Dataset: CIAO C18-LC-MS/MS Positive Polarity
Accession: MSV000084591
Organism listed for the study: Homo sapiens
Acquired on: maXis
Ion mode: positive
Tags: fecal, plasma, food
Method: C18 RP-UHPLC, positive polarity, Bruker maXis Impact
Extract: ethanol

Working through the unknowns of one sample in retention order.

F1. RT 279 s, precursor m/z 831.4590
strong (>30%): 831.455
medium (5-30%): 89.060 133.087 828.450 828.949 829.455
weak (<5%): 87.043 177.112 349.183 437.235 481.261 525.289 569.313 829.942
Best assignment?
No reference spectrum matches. No confident formula. Small ions: 133.087 C6H13O3+, 89.060 C4H9O2+. Commonly read as 133.087 (polyethylene glycol unit), 89.060 (polyethylene glycol unit), though other structures fit.

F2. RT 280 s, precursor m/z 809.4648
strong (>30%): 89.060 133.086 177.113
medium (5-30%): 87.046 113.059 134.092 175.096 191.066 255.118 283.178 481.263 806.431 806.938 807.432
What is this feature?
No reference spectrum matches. No confident formula. Small ions: 133.086 C6H13O3+, 89.060 C4H9O2+. Commonly read as 133.086 (polyethylene glycol unit), 89.060 (polyethylene glycol unit), though other structures fit.

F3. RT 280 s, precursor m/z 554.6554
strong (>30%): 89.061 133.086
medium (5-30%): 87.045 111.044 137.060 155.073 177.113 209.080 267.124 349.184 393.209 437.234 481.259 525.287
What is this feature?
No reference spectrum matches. No confident formula. Small ions: 89.061 C4H9O2+, 87.045 C4H7O2+. Commonly read as 89.061 (polyethylene glycol unit), though other structures fit.

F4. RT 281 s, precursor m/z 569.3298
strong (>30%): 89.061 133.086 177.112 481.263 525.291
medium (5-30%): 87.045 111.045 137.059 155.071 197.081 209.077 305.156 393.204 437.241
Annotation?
Ion formula probably C30H49O10+. This scan alone may not settle the call. Confidence 0.73.
Fragment ions: m/z 481.263 C29H37O6+; m/z 437.241 C20H37O10+; m/z 305.156 C21H21O2+; m/z 155.071 C8H11O3+; m/z 133.086 C6H13O3+; m/z 111.045 C6H7O2+; m/z 89.061 C4H9O2+; m/z 87.045 C4H7O2+

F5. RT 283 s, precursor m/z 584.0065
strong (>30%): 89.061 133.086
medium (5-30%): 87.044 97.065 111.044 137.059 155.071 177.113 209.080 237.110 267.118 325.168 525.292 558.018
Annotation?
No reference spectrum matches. No confident formula. Small ions: 155.071 C8H11O3+, 133.086 C6H13O3+, 111.044 C6H7O2+, 97.065 C6H9O+, 89.061 C4H9O2+. Commonly read as 133.086 (polyethylene glycol unit), 89.061 (polyethylene glycol unit), though other structures fit.

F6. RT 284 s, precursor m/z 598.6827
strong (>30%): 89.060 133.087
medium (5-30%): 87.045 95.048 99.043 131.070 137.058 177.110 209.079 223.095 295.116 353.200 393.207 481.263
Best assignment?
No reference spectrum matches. No confident formula. Small ions: 133.087 C6H13O3+, 89.060 C4H9O2+, 87.045 C4H7O2+. Commonly read as 133.087 (polyethylene glycol unit), 89.060 (polyethylene glycol unit), though other structures fit.

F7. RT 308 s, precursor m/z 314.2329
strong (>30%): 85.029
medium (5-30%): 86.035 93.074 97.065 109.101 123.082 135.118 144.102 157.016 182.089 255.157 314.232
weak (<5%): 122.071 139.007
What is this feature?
Composition C17H32NO4+; not identified further. This scan alone may not settle the call. Confidence 0.98.
Fragment ions: m/z 314.232 C17H32NO4+ precursor; m/z 144.102 C7H14NO2+; m/z 135.118 C10H15+; m/z 109.101 C8H13+; m/z 97.065 C6H9O+; m/z 85.029 C4H5O2+

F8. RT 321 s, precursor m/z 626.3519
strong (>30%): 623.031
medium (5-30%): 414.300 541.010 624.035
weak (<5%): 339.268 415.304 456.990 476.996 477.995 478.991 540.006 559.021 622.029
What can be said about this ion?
Ion formula probably C32H52NO11+. This scan alone may not settle the call. Some main peaks are unassigned, so the spectrum may be mixed.

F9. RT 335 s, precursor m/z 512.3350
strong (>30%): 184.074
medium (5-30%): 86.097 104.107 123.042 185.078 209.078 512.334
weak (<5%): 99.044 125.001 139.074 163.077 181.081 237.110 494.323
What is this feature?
Tentatively the lipid LPC 16:0;O (C24H50NO8P, [M+H]+). Confidence 0.92.
Fragment ions: m/z 512.334 C24H51NO8P+ precursor; m/z 184.074 C5H15NO4P+; m/z 125.001 C2H6O4P+; m/z 104.107 C5H14NO+; m/z 86.097 C5H12N+

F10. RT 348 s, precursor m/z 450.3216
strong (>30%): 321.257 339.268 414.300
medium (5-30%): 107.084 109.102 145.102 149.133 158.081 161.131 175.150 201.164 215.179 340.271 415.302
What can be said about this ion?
Composition C26H44NO5+; not identified further. This scan alone may not settle the call.

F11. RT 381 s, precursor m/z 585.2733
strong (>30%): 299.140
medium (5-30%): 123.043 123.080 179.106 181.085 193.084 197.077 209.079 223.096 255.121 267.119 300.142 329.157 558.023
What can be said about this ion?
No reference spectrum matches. No confident formula.

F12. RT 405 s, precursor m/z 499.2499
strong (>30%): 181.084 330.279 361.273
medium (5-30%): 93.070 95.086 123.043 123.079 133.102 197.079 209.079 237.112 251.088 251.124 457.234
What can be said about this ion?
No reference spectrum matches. No confident formula. Small ions: 133.102 C10H13+, 95.086 C7H11+, 93.070 C7H9+.

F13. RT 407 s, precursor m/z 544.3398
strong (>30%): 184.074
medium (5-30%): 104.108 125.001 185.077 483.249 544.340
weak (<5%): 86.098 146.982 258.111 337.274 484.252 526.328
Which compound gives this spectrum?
Likely the lipid LPC 20:4 (C28H50NO7P, [M+H]+). Confidence 0.73.
Fragment ions: m/z 544.340 C28H51NO7P+ precursor; m/z 184.074 C5H15NO4P+; m/z 125.001 C2H6O4P+; m/z 104.108 C5H14NO+

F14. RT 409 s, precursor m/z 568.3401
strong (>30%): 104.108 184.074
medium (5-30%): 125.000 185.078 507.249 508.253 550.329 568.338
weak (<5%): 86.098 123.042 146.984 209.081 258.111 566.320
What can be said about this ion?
Likely the lipid LPC 22:6 (C30H50NO7P, [M+H]+). Confidence 0.81.
Fragment ions: m/z 568.338 C30H51NO7P+ precursor; m/z 184.074 C5H15NO4P+; m/z 125.000 C2H6O4P+; m/z 104.108 C5H14NO+; m/z 86.098 C5H12N+

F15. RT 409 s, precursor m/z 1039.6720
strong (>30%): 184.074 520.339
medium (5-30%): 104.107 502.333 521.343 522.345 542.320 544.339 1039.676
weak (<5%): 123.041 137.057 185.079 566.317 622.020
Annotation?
Ion formula probably C52H101N2O14P2+. Some main peaks are unassigned, so the spectrum may be mixed.

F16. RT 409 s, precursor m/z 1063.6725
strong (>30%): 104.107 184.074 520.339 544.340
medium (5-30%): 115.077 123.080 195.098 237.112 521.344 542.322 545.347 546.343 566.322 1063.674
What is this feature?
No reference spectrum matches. No confident formula. Small ions: 115.077 C6H11O2+, 104.107 C5H14NO+. Commonly read as 104.107 (choline), though other structures fit.

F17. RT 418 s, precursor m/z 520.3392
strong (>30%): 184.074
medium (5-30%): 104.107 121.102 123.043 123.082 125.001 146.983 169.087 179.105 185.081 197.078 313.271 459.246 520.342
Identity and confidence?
Tentatively the lipid LPC 18:2 (C26H50NO7P, [M+H]+). Confidence 0.51.
Fragment ions: m/z 520.342 C26H51NO7P+ precursor; m/z 184.074 C5H15NO4P+; m/z 169.087 C9H13O3+; m/z 125.001 C2H6O4P+; m/z 121.102 C9H13+; m/z 104.107 C5H14NO+

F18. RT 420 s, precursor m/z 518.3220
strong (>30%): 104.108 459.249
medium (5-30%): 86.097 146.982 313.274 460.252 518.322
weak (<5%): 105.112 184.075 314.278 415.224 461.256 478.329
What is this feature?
Composition C24H50NNaO7P+; not identified further.

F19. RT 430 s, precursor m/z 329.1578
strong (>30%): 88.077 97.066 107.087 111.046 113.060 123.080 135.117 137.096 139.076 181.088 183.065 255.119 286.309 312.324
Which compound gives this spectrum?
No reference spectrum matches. No confident formula. Small ions: 113.060 C6H9O2+, 107.087 C8H11+, 97.066 C6H9O+.

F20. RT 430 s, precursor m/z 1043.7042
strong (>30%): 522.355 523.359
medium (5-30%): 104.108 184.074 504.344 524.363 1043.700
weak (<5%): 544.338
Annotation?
Composition C52H105N2O14P2+; not identified further. Some main peaks are unassigned, so the spectrum may be mixed.

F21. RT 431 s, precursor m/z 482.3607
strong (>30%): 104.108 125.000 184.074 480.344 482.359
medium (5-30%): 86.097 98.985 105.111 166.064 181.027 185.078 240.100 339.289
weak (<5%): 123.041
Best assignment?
Likely the lipid LPC O-16:0 (C24H52NO6P, [M+H]+). Confidence 0.74.
Fragment ions: m/z 482.359 C24H53NO6P+ precursor; m/z 184.074 C5H15NO4P+; m/z 181.027 C5H10O5P+; m/z 166.064 C5H13NO3P+; m/z 125.000 C2H6O4P+; m/z 104.108 C5H14NO+; m/z 98.985 H4O4P+; m/z 86.097 C5H12N+

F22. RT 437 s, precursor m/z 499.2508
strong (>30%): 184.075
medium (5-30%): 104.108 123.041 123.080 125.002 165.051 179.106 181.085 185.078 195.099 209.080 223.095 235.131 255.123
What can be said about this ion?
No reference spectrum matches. No confident formula. Small ions: 104.108 C5H14NO+.

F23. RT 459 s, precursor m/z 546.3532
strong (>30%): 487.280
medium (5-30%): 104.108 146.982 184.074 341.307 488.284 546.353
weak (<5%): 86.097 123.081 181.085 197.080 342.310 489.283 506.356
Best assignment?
Tentatively the lipid LPC 18:0 (C26H54NO7P, [M+Na]+).

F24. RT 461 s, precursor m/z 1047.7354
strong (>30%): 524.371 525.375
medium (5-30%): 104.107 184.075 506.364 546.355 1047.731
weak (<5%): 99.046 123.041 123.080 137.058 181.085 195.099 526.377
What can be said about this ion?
Composition C52H109N2O14P2+; not identified further. Some main peaks are unassigned, so the spectrum may be mixed.

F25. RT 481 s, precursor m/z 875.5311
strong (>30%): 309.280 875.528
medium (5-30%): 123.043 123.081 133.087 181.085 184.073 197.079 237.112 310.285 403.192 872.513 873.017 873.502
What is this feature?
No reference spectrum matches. No confident formula. Small ions: 133.087 C6H13O3+. Commonly read as 133.087 (polyethylene glycol unit), though other structures fit.

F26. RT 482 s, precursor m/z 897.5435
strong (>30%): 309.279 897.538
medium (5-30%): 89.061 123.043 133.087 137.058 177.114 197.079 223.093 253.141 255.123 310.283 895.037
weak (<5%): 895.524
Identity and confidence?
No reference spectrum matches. No confident formula. Small ions: 133.087 C6H13O3+, 89.061 C4H9O2+. Commonly read as 133.087 (polyethylene glycol unit), though other structures fit.

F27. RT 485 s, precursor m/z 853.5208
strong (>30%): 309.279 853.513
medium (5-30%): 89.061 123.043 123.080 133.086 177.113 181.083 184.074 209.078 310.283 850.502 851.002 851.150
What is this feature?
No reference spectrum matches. No confident formula. Small ions: 89.061 C4H9O2+. Commonly read as 89.061 (polyethylene glycol unit), though other structures fit.

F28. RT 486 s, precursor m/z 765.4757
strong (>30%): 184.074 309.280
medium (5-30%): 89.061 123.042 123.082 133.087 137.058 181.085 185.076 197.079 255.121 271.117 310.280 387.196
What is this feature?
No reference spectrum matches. No confident formula. Small ions: 133.087 C6H13O3+, 89.061 C4H9O2+.

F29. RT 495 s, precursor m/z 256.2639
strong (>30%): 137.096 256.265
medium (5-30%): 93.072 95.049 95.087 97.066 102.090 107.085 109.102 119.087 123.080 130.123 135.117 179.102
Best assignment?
Ion formula probably C16H34NO+.
